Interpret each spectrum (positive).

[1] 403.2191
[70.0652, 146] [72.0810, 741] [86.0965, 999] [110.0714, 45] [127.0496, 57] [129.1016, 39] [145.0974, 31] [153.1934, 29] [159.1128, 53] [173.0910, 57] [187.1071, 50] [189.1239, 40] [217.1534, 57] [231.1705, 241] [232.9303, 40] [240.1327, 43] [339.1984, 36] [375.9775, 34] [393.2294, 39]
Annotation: Ion formula probably C17H31N4O7+. (p = 0.66). RT 132 s.
Peak assignments: 231.1705: C11H23N2O3+; 187.1071: C8H15N2O3+; 159.1128: C7H15N2O2+; 127.0496: C5H7N2O2+; 110.0714: C5H8N3+; 86.0965: C5H12N+; 72.0810: C4H10N+; 70.0652: C4H8N+

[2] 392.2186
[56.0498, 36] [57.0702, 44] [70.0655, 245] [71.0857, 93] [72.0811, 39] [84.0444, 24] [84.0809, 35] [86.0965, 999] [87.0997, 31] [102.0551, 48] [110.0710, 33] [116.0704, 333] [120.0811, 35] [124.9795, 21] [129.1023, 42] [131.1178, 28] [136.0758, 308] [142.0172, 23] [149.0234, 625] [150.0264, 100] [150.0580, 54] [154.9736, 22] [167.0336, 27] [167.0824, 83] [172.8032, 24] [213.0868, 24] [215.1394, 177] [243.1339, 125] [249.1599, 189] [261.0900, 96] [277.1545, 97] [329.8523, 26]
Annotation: Tentatively Leu-Tyr-Pro, CC(C)CC(N)C(=O)NC(Cc1ccc(O)cc1)C(=O)N1CCCC1C(=O)O or a related isomer (C20H29N3O5, [M+H]+). Likely class: Carboxylic acids and derivatives. (p = 0.52). RT 132 s.
Peak assignments: 277.1545: C15H21N2O3+; 249.1599: C14H21N2O2+; 243.1339: C11H19N2O4+; 215.1394: C10H19N2O3+; 167.0824: C8H11N2O2+; 149.0234: C8H5O3+; 136.0758: C8H10NO+; 129.1023: C6H13N2O+; 116.0704: C5H10NO2+; 102.0551: C4H8NO2+; 86.0965: C5H12N+; 71.0857: C5H11+; 70.0655: C4H8N+; 57.0702: C4H9+

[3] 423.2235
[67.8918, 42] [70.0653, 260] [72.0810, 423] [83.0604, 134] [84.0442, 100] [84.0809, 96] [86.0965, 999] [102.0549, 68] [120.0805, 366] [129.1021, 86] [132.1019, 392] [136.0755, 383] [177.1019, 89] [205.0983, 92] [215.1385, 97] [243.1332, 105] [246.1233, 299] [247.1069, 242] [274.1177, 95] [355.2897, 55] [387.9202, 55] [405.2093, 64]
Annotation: Tentatively Gln-Leu-Tyr, CC(C)CC(NC(=O)C(N)CCC(N)=O)C(=O)NC(Cc1ccc(O)cc1)C(=O)O or a related isomer (C20H30N4O6, [M+H]+). (p = 0.50). RT 138 s.
Peak assignments: 274.1177: C14H16N3O3+; 247.1069: C13H15N2O3+; 246.1233: C13H16N3O2+; 243.1332: C11H19N2O4+; 215.1385: C10H19N2O3+; 177.1019: C10H13N2O+; 136.0755: C8H10NO+; 132.1019: C6H14NO2+; 129.1021: C6H13N2O+; 120.0805: C8H10N+; 102.0549: C4H8NO2+; 86.0965: C5H12N+; 84.0809: C5H10N+; 84.0442: C4H6NO+; 83.0604: C4H7N2+; 72.0810: C4H10N+; 70.0653: C4H8N+

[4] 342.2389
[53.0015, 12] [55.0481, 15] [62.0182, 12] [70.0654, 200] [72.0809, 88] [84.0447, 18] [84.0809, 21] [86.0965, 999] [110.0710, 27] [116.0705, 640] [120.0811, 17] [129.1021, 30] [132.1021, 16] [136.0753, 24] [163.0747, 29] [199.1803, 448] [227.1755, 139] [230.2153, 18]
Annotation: Tentatively Ile-Ile-Pro, CCC(C)C(N)C(=O)NC(C(=O)N1CCCC1C(=O)O)C(C)CC or a related isomer (C17H31N3O4, [M+H]+). Likely class: Carboxylic acids and derivatives. (p = 0.53). RT 141 s.
Ranked candidates for C17H31N3O4 [M+H]+: 0.25 Ile-Ile-Pro, CCC(C)C(N)C(=O)NC(C(=O)N1CCCC1C(=O)O)C(C)CC; 0.08 Ile-Leu-Pro, CCC(C)C(N)C(=O)NC(CC(C)C)C(=O)N1CCCC1C(=O)O; 0.05 Leu-Ile-Pro, CCC(C)C(NC(=O)C(N)CC(C)C)C(=O)N1CCCC1C(=O)O; 0.05 Leu-Leu-Pro, CC(C)CC(N)C(=O)NC(CC(C)C)C(=O)N1CCCC1C(=O)O; 0.57 something else
Peak assignments: 227.1755: C12H23N2O2+; 199.1803: C11H23N2O+; 116.0705: C5H10NO2+; 86.0965: C5H12N+; 72.0809: C4H10N+; 70.0654: C4H8N+

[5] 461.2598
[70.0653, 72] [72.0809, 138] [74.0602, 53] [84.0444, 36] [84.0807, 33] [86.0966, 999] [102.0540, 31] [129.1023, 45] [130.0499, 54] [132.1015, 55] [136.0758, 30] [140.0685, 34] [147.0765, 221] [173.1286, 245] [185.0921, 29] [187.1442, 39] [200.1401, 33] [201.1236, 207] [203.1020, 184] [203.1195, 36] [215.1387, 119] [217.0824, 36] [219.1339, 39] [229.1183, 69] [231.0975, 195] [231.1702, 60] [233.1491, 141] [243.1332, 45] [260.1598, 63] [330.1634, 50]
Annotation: C20H37N4O8+; most likely C20H36N4O8 as [M+H]+. No structure assigned. (p = 0.90). RT 144 s.
Peak assignments: 260.1598: C11H22N3O4+; 243.1332: C11H19N2O4+; 233.1491: C10H21N2O4+; 231.1702: C11H23N2O3+; 231.0975: C9H15N2O5+; 229.1183: C10H17N2O4+; 215.1387: C10H19N2O3+; 203.1020: C8H15N2O4+; 201.1236: C9H17N2O3+; 173.1286: C8H17N2O2+; 147.0765: C5H11N2O3+; 132.1015: C6H14NO2+; 130.0499: C5H8NO3+; 129.1023: C6H13N2O+; 86.0966: C5H12N+; 74.0602: C3H8NO+; 72.0809: C4H10N+; 70.0653: C4H8N+

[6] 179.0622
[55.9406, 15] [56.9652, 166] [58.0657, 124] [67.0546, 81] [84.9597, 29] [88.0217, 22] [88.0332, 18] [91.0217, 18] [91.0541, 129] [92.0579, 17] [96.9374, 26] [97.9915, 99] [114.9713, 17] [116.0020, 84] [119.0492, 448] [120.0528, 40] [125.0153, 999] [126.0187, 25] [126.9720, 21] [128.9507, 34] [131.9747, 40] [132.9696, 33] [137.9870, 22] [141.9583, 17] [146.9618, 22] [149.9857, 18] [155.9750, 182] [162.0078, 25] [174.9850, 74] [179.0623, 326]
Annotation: Ion formula probably C11H12Cl+. Possibly formed in the source. (p = 0.87). RT 145 s.
Peak assignments: 179.0623: C11H12Cl+ (precursor); 125.0153: C7H6Cl+ (C4H6 lost); 91.0541: C7H7+ (C4H5Cl lost); 67.0546: C5H7+

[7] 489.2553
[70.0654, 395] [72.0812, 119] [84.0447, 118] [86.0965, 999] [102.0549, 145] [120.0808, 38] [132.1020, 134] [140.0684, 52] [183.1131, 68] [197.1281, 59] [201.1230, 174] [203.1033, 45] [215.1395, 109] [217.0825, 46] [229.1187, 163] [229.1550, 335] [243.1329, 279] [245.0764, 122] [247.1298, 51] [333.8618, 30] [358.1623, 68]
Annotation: C21H37N4O9+; most likely C21H36N4O9 as [M+H]+. No structure assigned. Likely class: Polypeptides. (p = 0.88). RT 153 s.
Peak assignments: 247.1298: C10H19N2O5+; 245.0764: C9H13N2O6+; 229.1550: C11H21N2O3+; 229.1187: C10H17N2O4+; 217.0825: C8H13N2O5+; 215.1395: C10H19N2O3+; 203.1033: C8H15N2O4+; 201.1230: C9H17N2O3+; 197.1281: C10H17N2O2+; 183.1131: C9H15N2O2+; 132.1020: C6H14NO2+; 102.0549: C4H8NO2+; 86.0965: C5H12N+; 84.0447: C4H6NO+; 72.0812: C4H10N+; 70.0654: C4H8N+

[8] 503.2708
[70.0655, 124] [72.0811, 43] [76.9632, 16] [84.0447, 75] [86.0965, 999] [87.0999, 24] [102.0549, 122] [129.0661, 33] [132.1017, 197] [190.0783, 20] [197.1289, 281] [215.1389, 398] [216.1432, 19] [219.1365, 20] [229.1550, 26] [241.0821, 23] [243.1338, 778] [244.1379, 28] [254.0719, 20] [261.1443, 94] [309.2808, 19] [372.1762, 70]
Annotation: Tentatively CC(C)CC(N)C(=O)NC(CCC(=O)O)C(=O)NC(CCC(=O)O)C(=O)NC(CC(C)C)C(=O)O or a related isomer (C22H38N4O9, [M+H]+). Likely class: Polypeptides. (p = 0.52). RT 154 s.
Ranked candidates for C22H38N4O9 [M+H]+: 0.34 CC(C)CC(N)C(=O)NC(CCC(=O)O)C(=O)NC(CCC(=O)O)C(=O)NC(CC(C)C)C(=O)O; 0.66 something else
Peak assignments: 372.1762: C16H26N3O7+; 261.1443: C11H21N2O5+; 243.1338: C11H19N2O4+; 215.1389: C10H19N2O3+; 197.1289: C10H17N2O2+; 132.1017: C6H14NO2+; 102.0549: C4H8NO2+; 86.0965: C5H12N+; 84.0447: C4H6NO+; 72.0811: C4H10N+; 70.0655: C4H8N+

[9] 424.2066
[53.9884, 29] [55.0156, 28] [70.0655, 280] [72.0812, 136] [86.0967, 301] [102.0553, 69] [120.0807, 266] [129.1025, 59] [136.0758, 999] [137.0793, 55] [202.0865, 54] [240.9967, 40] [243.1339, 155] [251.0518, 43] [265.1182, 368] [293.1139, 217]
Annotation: Tentatively Tyr-Glu-Ile, CCC(C)C(NC(=O)C(CCC(=O)O)NC(=O)C(N)Cc1ccc(O)cc1)C(=O)O or a related isomer (C20H29N3O7, [M+H]+). (p = 0.52). RT 158 s.
Ranked candidates for C20H29N3O7 [M+H]+: 0.05 Tyr-Glu-Ile, CCC(C)C(NC(=O)C(CCC(=O)O)NC(=O)C(N)Cc1ccc(O)cc1)C(=O)O; 0.05 Tyr-Glu-Leu, CC(C)CC(NC(=O)C(CCC(=O)O)NC(=O)C(N)Cc1ccc(O)cc1)C(=O)O; 0.90 something else
Peak assignments: 293.1139: C14H17N2O5+; 265.1182: C13H17N2O4+; 243.1339: C11H19N2O4+; 202.0865: C12H12NO2+; 136.0758: C8H10NO+; 129.1025: C6H13N2O+; 120.0807: C8H10N+; 102.0553: C4H8NO2+; 86.0967: C5H12N+; 72.0812: C4H10N+; 70.0655: C4H8N+

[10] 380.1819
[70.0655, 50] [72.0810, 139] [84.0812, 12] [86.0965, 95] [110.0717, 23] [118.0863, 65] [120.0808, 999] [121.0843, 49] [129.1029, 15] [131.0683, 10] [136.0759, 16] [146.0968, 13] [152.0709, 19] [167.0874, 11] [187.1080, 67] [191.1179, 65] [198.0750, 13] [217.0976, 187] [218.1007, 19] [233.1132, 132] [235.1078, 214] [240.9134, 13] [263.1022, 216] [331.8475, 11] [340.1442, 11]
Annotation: [M+H]+ of C18H25N3O6; probably Phe-Asp-Val, CC(C)C(NC(=O)C(CC(=O)O)NC(=O)C(N)Cc1ccccc1)C(=O)O or a near isomer. Likely class: Carboxylic acids and derivatives. (p = 0.71). RT 159 s.
Ranked candidates for C18H25N3O6 [M+H]+: 0.71 Phe-Asp-Val, CC(C)C(NC(=O)C(CC(=O)O)NC(=O)C(N)Cc1ccccc1)C(=O)O; 0.29 something else
Peak assignments: 263.1022: C13H15N2O4+; 235.1078: C12H15N2O3+; 233.1132: C9H17N2O5+; 217.0976: C12H13N2O2+; 191.1179: C11H15N2O+; 187.1080: C8H15N2O3+; 120.0808: C8H10N+; 118.0863: C5H12NO2+; 86.0965: C5H12N+; 72.0810: C4H10N+; 70.0655: C4H8N+

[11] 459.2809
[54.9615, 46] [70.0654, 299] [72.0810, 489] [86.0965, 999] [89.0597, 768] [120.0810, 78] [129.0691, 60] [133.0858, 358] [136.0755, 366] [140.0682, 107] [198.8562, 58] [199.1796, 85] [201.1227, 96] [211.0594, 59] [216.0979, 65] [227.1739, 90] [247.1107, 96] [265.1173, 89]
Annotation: C21H39N4O7+; most likely C21H38N4O7 as [M+H]+. No structure assigned. A better scan would help confirm this. (p = 0.93). RT 166 s.
Peak assignments: 216.0979: C8H14N3O4+; 211.0594: C10H11O5+; 201.1227: C9H17N2O3+; 199.1796: C11H23N2O+; 136.0755: C8H10NO+; 133.0858: C6H13O3+; 129.0691: C10H9+; 120.0810: C8H10N+; 89.0597: C4H9O2+; 86.0965: C5H12N+; 72.0810: C4H10N+; 70.0654: C4H8N+

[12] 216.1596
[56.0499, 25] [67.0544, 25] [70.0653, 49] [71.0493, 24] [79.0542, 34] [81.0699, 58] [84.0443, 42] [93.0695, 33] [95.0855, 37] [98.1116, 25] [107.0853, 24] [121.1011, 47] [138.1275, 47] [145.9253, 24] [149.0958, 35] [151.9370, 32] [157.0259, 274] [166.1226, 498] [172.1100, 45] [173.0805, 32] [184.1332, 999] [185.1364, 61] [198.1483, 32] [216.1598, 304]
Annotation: C11H22NO3+; most likely C11H21NO3 as [M+H]+. No structure assigned. (p = 0.89). RT 170 s.
Peak assignments: 216.1598: C11H22NO3+ (precursor); 184.1332: C10H18NO2+ (CH4O lost); 166.1226: C10H16NO+ (CH6O2 lost); 138.1275: C9H16N+ (C2H6O3 lost); 121.1011: C9H13+ (C2H9NO3 lost); 84.0443: C4H6NO+; 81.0699: C6H9+; 70.0653: C4H8N+

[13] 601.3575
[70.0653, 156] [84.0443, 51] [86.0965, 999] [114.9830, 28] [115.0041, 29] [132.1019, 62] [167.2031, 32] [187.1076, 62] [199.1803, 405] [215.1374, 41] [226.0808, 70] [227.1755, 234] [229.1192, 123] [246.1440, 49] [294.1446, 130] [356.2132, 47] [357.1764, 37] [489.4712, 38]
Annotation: Low-mass fragments fit 132.1019 C6H14NO2+, 86.0965 C5H12N+, 84.0443 C4H6NO+, 70.0653 C4H8N+. Commonly read as 86.0965 (leucine or isoleucine immonium), 70.0653 (proline immonium), though other structures fit. No confident formula. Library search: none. RT 178 s.

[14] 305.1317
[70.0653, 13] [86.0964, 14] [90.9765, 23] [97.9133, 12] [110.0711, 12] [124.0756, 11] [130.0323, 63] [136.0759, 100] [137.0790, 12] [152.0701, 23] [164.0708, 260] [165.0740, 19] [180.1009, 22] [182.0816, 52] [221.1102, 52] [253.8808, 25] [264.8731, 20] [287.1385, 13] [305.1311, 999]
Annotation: Low-mass fragments fit 136.0759 C8H10NO+, 86.0964 C5H12N+, 70.0653 C4H8N+. Commonly read as 136.0759 (tyrosine immonium), though other structures fit. Ranked ion formulas (unconfirmed): C16H21N2O2S+ 0.48. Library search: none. RT 179 s.

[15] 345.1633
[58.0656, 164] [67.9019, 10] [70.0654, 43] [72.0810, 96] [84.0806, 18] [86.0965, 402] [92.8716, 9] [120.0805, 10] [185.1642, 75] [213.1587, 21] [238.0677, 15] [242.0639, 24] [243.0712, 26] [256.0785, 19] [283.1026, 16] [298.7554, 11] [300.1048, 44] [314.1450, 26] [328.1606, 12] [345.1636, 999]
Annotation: Ion formula probably C19H25N2O2S+. (p = 0.56). RT 180 s.
Peak assignments: 345.1636: C19H25N2O2S+ (precursor); 300.1048: C17H18NO2S+ (C2H7N lost); 256.0785: C15H14NOS+ (C4H11NO lost); 242.0639: C14H12NOS+; 86.0965: C5H12N+; 84.0806: C5H10N+; 72.0810: C4H10N+; 70.0654: C4H8N+; 58.0656: C3H8N+

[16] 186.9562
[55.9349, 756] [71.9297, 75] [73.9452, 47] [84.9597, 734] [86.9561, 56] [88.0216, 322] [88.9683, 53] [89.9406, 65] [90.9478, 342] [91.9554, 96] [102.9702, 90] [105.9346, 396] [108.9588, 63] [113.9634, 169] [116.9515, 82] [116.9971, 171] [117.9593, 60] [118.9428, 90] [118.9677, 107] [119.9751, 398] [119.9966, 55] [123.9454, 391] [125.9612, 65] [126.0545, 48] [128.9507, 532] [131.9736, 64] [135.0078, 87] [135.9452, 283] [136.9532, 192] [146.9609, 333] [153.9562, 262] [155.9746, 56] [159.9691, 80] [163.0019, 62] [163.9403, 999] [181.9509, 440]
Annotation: Reads as inorganic or metal-containing ion. (p = 0.80). RT 182 s.

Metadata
Source: Mus musculus
Instrument: Q Exactive
Preparation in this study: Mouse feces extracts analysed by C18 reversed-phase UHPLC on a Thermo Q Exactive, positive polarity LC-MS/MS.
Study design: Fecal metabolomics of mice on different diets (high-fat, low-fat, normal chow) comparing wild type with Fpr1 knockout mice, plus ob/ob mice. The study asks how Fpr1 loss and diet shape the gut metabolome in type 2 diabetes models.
Sample: material: feces; genotype: Fpr1 knockout; medium: high-fat diet
Study: SEED - Fpr1
